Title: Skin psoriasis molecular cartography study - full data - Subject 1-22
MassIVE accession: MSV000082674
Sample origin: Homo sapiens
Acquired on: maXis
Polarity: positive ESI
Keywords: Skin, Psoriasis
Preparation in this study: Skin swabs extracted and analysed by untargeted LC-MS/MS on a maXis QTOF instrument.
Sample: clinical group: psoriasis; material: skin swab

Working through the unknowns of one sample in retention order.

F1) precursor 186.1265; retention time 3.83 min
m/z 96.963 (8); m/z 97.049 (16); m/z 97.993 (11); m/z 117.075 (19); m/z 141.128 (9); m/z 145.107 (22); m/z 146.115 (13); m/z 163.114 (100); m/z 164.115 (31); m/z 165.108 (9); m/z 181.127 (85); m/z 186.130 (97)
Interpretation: Low-mass fragments fit 141.128 C9H17O+.

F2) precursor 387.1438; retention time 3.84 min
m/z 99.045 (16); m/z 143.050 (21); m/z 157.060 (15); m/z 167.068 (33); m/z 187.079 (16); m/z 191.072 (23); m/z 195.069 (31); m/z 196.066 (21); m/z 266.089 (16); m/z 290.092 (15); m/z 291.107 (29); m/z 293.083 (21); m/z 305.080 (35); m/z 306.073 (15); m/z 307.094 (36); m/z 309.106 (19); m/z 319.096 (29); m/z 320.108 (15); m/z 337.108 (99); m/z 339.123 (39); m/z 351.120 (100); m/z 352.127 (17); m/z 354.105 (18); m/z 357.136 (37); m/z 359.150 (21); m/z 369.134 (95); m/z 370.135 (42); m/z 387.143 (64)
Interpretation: C21H23O7+; most likely C21H22O7 as [M+H]+. No structure assigned.

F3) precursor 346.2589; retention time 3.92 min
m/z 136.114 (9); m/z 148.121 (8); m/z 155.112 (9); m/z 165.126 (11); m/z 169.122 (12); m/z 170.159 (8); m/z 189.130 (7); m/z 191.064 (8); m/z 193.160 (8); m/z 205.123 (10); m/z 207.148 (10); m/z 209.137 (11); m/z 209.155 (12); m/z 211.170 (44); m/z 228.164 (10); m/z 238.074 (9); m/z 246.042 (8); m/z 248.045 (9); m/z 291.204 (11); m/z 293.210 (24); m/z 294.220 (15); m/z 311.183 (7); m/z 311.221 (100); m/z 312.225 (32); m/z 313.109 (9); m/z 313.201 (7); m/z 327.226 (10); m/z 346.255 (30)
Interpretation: Best ion formula, uncertain: C18H36NO5+. This scan alone may not settle the call. (p = 0.85).
Annotated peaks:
165.126 C11H17O+
169.122 C10H17O2+
209.137 C9H21O5+
211.170 C13H23O2+
293.210 C18H29O3+
294.220 C18H30O3+•
311.221 C18H31O4+
346.255 precursor

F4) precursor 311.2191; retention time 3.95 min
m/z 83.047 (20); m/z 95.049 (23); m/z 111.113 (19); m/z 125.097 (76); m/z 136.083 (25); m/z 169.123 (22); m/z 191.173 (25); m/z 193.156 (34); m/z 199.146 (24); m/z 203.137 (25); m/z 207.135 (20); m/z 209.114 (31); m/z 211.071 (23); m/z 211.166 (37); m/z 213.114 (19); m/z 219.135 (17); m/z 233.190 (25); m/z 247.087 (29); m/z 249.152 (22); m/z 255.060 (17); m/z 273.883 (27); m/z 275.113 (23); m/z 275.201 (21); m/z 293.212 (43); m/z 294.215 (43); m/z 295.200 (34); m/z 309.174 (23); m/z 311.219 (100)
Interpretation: Best ion formula, uncertain: C18H31O4+. This scan alone may not settle the call. Much of the strong signal is not assigned to this ion.

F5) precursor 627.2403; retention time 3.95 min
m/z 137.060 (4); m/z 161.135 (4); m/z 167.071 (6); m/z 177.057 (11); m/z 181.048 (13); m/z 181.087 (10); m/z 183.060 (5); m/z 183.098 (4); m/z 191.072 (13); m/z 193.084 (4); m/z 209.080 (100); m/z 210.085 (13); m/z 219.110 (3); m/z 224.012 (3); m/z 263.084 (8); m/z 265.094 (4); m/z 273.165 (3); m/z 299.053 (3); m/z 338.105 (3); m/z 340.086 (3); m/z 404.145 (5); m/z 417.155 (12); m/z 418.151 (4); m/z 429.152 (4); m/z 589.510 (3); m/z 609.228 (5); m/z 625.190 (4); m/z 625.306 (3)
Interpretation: Unknown.

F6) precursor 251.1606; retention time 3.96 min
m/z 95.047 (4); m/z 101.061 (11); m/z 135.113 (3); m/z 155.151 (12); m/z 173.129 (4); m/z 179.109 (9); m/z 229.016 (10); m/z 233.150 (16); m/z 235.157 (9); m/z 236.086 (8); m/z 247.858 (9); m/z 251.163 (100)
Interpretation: Best ion formula, uncertain: C13H24NaO3+. This scan alone may not settle the call.

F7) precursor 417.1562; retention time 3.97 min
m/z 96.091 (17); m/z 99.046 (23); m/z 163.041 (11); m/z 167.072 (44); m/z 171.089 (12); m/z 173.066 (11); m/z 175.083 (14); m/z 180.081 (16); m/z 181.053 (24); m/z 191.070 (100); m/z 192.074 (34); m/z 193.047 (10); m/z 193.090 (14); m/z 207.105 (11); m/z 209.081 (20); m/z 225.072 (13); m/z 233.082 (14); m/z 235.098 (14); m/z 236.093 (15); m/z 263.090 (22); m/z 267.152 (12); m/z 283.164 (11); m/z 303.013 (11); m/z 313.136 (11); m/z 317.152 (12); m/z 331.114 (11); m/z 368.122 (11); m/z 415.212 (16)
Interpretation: Formula candidates: C20H22FN4O5+, score 0.71. If right, neutral C20H21FN4O5, [M+H]+. If C20H22FN4O5+: main product ions: 368.122 C19H18N3O5+, 313.136 C18H18FN2O2+, 225.072 C15H10FO+, 207.105 C10H12FN4+, 175.083 C5H11N4O3+, 173.066 C5H9N4O3+, 163.041 C7H4FN4+.

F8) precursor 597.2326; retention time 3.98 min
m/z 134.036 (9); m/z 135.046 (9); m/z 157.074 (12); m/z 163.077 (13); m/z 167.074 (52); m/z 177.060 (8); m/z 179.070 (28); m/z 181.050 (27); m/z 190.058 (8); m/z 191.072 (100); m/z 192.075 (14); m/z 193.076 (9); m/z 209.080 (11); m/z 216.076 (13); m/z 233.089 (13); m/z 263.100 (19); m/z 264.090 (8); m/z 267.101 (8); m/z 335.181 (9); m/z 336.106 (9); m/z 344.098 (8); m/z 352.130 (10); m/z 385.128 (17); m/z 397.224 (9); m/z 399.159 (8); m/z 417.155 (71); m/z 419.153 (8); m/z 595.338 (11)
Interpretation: Ion formula C32H37O11+; adduct and structure open.

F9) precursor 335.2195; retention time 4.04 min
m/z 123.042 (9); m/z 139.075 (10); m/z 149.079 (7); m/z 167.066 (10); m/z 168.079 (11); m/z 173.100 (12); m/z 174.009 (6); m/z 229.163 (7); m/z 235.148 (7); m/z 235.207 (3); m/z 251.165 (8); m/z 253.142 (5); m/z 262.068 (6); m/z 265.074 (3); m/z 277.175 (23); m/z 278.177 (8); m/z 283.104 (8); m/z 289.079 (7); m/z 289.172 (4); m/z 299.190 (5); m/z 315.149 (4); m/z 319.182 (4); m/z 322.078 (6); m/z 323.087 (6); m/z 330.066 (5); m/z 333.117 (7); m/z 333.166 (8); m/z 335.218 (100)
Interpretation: Best ion formula, uncertain: C18H32NaO4+.

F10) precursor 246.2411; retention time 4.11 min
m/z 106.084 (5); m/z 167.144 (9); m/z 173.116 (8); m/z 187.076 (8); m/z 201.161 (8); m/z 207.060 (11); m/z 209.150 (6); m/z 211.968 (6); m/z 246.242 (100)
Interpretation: Ion formula C14H32NO2+; adduct and structure open. This scan alone may not settle the call.

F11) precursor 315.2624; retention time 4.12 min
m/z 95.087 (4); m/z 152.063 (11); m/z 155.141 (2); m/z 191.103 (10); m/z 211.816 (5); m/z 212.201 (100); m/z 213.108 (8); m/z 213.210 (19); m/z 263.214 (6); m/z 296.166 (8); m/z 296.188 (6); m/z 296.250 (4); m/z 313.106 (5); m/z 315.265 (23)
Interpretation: Best ion formula, uncertain: C17H35N2O3+. This scan alone may not settle the call. (p = 0.83).
Annotated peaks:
212.201 C13H26NO+
263.214 C16H27N2O+
315.265 precursor

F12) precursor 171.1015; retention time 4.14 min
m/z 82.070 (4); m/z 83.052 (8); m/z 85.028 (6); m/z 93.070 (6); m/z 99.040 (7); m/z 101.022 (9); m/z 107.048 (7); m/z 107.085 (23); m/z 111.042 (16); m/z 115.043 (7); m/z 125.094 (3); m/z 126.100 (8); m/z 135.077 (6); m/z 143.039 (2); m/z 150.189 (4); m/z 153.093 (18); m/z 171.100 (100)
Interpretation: C9H15O3+; most likely C9H14O3 as [M+H]+. No structure assigned.

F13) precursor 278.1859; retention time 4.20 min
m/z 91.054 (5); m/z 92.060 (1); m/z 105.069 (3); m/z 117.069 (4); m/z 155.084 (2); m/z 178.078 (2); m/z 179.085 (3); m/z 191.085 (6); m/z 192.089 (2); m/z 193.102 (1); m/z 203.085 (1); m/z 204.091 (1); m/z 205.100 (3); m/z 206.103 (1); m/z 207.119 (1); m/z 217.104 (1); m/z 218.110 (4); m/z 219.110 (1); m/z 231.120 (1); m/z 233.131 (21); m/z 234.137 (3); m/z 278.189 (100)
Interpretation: Low-mass fragments fit 105.069 C8H9+, 91.054 C7H7+.

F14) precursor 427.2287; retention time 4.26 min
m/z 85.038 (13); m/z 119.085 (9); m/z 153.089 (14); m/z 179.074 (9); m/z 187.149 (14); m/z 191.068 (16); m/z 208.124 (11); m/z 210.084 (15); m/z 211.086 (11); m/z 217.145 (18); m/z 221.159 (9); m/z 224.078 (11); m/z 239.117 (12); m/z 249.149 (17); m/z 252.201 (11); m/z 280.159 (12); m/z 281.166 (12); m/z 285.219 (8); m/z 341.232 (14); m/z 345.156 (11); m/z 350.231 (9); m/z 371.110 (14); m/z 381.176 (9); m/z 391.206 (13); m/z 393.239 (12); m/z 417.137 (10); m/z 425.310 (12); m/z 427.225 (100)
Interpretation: Losses from the precursor: H2S to 393.239, 2 H2O to 391.206. Low-mass fragments fit 119.085 C9H11+.

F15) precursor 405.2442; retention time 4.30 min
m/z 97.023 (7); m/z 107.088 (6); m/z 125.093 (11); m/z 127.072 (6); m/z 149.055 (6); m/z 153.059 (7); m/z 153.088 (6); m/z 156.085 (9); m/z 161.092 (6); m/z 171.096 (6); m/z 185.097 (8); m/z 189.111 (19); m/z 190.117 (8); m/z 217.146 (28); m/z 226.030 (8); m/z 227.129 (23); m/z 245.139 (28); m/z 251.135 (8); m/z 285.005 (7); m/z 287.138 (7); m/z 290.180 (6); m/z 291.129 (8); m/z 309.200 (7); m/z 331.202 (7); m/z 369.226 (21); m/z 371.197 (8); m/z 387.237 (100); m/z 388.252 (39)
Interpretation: C21H35F2O5+; most likely C21H34F2O5 as [M+H]+. No structure assigned. This scan alone may not settle the call. (p = 0.74).
Possible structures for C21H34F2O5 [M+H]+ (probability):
0.34 cobiprostone, CCC(C)CC(F)(F)C1(O)CCC2C(CC(=O)C2CCCCCCC(=O)O)O1
0.66 none of these
Annotated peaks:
171.096 C10H13F2+
189.111 C9H17O4+
227.129 C9H20FO5+
245.139 C12H21O5+
309.200 C19H27F2O+
387.237 C21H33F2O4+

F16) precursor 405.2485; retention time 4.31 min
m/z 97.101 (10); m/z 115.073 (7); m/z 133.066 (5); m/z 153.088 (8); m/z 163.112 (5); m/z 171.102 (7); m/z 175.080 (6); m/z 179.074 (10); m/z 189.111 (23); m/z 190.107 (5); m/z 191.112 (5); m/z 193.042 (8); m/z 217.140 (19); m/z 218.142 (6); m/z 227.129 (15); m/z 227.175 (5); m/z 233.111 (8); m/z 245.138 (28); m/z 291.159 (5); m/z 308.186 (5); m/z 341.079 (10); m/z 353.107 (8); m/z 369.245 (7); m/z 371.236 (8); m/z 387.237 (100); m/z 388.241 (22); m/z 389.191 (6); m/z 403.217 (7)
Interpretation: Best ion formula, uncertain: C20H37O8+.
Annotated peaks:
97.101 C7H13+
163.112 C11H15O+
171.102 C9H15O3+
189.111 C9H17O4+
245.138 C12H21O5+
291.159 C17H23O4+
387.237 C20H35O7+

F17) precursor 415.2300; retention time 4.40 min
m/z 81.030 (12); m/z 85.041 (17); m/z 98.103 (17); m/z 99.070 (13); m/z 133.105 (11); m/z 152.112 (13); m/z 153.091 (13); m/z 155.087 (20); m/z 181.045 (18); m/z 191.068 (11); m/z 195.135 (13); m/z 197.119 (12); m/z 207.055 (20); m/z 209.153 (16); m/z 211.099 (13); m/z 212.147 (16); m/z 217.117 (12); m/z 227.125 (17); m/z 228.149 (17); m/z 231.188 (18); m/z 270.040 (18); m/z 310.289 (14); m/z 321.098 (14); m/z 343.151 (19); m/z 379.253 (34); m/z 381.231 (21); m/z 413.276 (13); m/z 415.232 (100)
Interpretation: Best ion formula, uncertain: C21H35O8+. This scan alone may not settle the call. Much of the strong signal is not assigned to this ion.

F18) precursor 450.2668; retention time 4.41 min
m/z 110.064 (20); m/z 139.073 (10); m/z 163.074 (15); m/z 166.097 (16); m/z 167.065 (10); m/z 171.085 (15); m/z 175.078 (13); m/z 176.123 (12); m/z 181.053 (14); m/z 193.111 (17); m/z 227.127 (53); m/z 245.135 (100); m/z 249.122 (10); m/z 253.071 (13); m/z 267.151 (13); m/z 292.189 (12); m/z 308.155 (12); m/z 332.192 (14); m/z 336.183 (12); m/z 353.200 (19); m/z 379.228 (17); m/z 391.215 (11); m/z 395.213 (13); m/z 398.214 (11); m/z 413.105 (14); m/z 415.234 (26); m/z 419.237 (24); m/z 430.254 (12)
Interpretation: Ion formula C21H40NO9+; adduct and structure open. This scan alone may not settle the call.

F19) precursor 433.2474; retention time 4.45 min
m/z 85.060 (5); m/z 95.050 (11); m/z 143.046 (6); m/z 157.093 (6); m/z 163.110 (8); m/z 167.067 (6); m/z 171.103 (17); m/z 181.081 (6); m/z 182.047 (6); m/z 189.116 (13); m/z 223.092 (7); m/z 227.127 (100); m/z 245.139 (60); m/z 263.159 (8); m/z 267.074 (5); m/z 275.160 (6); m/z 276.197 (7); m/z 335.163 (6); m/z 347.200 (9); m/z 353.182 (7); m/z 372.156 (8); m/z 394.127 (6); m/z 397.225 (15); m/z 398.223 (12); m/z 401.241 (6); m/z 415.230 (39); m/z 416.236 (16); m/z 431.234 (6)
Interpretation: Best ion formula, uncertain: C22H33N4O5+. This scan alone may not settle the call. (p = 0.79).
Annotated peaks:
143.046 C5H7N2O3+
167.067 C4H11N2O5+
171.103 C12H13N+•
181.081 C5H13N2O5+
189.116 C12H15NO+•
227.127 C12H19O4+
263.159 C11H23N2O5+
275.160 C12H23N2O5+
276.197 C17H26NO2+
353.182 C16H25N4O5+
397.225 C22H29N4O3+
